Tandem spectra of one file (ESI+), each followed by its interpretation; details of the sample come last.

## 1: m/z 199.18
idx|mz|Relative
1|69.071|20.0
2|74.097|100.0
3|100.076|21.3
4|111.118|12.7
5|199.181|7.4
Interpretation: Low-mass fragments fit 111.118 C8H15+, 100.076 C5H10NO+, 74.097 C4H12N+, 69.071 C5H9+. No formula scored well. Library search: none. RT = 1206 s

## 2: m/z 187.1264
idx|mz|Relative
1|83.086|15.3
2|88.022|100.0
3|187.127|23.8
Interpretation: Low-mass fragments fit 83.086 C6H11+. No formula scored well. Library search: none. RT = 1207 s

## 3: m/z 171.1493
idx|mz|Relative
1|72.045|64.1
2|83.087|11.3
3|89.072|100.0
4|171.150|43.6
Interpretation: Low-mass fragments fit 89.072 C3H9N2O+, 83.087 C6H11+, 72.045 C3H6NO+. No formula scored well. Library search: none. RT = 1210 s

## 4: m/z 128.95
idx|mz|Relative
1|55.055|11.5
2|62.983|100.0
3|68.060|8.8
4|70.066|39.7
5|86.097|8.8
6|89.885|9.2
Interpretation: No formula scored well. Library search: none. RT = 1224 s

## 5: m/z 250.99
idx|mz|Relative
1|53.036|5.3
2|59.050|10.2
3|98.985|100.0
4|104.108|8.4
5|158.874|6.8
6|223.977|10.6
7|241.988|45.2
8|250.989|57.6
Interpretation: Likely inorganic or metal-containing ion. RT = 1224 s

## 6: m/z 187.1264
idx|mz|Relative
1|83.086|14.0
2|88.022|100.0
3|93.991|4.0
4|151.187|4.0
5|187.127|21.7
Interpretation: Low-mass fragments fit 83.086 C6H11+. No formula scored well. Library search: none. RT = 1229 s

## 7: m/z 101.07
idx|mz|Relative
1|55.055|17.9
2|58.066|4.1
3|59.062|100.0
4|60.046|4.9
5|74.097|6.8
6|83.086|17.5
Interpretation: Low-mass fragments fit 59.062 C2H7N2+. No formula scored well. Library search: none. RT = 1232 s

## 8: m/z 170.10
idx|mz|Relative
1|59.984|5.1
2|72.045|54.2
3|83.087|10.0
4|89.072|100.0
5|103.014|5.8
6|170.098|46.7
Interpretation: Low-mass fragments fit 83.087 C6H11+. No formula scored well. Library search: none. RT = 1236 s

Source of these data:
Organism or sample type: Microbacterium_sp
MS platform: Q Exactive
Preparation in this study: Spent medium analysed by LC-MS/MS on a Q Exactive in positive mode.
Strain: URHA0036
Treatment: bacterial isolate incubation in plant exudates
Material: spent medium
Method: Q Exactive, positive mode, LC-MS/MS
Dataset: Avena isolates exudates uptake
Keywords: Avena, isolates, exudates, uptake
